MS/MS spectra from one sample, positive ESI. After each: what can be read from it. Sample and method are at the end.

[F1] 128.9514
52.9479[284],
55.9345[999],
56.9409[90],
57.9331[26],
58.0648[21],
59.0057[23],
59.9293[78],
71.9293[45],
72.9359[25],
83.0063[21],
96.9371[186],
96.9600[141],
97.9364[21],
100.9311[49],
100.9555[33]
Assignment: Likely inorganic or metal-containing ion. Confidence 0.80.

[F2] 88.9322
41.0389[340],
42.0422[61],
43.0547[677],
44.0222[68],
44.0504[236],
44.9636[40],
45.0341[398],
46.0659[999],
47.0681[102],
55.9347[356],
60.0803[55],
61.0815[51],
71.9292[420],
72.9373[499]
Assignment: Likely iron adduct ion: FeHO2+. Confidence 0.97.

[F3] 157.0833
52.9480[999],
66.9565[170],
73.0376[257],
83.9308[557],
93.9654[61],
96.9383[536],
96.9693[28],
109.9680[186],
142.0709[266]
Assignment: Likely inorganic or metal-containing ion. Confidence 0.80.

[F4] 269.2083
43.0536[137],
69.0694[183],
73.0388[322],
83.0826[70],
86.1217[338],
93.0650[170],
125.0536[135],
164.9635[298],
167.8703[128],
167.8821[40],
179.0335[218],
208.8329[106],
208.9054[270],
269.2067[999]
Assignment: Fragments with one fitting formula: 69.0694 C5H9+, 43.0536 C3H7+. Formula: undetermined. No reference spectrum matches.

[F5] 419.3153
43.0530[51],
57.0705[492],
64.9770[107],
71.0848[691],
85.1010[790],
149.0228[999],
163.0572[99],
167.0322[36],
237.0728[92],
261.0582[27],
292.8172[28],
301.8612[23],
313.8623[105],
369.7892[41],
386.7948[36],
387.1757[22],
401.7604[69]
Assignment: Ranked ion formulas (unconfirmed): C26H43O4+ (score 0.75, explains 42%). Top candidate: [M+H]+ of C26H42O4. Under C26H43O4+: peaks explained: 149.0228 C8H5O3+, 85.1010 C6H13+. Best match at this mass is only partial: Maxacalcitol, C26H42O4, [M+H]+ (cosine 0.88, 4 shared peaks).

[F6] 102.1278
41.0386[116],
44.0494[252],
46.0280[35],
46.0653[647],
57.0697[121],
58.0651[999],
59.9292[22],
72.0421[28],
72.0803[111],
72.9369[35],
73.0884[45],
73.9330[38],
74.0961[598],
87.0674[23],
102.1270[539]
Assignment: Losses from the precursor: C2H4 to 74.0961, C2H7N to 57.0697, C4H8 to 46.0653. Main product ions: 74.0961 C4H12N+, 58.0651 C3H8N+, 57.0697 C4H9+, 46.0653 C2H8N+, 44.0494 C2H6N+, 41.0386 C3H5+. Likely Triethylamine, CCN(CC)CC (C6H15N, [M+H]+). Class: Organonitrogen compounds. Confidence 0.80.
Structure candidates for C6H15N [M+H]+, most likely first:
  Triethylamine, CCN(CC)CC 80%
  not listed 20%

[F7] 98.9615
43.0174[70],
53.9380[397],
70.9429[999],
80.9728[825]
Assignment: Likely inorganic or metal-containing ion. Confidence 0.80.

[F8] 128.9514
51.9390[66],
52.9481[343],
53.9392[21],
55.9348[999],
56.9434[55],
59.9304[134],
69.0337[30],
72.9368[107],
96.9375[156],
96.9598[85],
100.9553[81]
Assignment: Likely inorganic or metal-containing ion. Confidence 0.80.

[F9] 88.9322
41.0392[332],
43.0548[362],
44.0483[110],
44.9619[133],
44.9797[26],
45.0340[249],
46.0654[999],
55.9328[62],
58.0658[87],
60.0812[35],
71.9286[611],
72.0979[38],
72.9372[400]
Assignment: Likely iron adduct ion: FeHO2+. Confidence 0.97.

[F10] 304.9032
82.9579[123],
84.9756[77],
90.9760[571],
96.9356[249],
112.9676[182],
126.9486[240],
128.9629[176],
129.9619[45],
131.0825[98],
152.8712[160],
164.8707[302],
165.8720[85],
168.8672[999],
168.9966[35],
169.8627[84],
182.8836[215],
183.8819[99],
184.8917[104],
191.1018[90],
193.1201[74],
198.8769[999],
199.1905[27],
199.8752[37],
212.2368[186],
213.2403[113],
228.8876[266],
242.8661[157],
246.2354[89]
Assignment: Likely inorganic or metal-containing ion. Confidence 0.80.

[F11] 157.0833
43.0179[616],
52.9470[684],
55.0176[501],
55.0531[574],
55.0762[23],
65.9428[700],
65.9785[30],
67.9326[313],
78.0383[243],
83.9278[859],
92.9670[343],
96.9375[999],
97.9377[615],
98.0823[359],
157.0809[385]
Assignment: Formula: undetermined. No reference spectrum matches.

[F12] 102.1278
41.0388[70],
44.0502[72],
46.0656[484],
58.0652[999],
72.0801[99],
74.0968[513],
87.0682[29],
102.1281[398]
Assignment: Losses from the precursor: C2H4 to 74.0968, C4H8 to 46.0656. Main product ions: 74.0968 C4H12N+, 72.0801 C4H10N+, 58.0652 C3H8N+, 46.0656 C2H8N+, 44.0502 C2H6N+, 41.0388 C3H5+. Likely Triethylamine, CCN(CC)CC (C6H15N, [M+H]+). Class: Organonitrogen compounds. Confidence 0.80.
Structure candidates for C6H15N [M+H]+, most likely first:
  Triethylamine, CCN(CC)CC 80%
  not listed 20%

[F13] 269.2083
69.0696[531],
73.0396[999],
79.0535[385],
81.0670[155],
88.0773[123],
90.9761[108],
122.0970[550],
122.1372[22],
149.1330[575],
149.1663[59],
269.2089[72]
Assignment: Fragments with one fitting formula: 69.0696 C5H9+. Formula: undetermined. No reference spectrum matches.

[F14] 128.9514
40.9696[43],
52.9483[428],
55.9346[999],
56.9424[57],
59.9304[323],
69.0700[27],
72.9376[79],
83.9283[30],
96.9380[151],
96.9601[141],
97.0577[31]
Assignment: Likely inorganic or metal-containing ion. Confidence 0.80.

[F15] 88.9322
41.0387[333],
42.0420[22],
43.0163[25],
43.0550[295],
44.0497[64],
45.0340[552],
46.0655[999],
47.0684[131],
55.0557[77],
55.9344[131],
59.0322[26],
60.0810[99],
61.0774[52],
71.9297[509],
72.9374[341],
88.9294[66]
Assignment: Likely iron adduct ion: FeHO2+. Confidence 0.97.

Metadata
Species: Homo sapiens
Mass spectrometer: 6545 Q-TOF LC/MS
Study: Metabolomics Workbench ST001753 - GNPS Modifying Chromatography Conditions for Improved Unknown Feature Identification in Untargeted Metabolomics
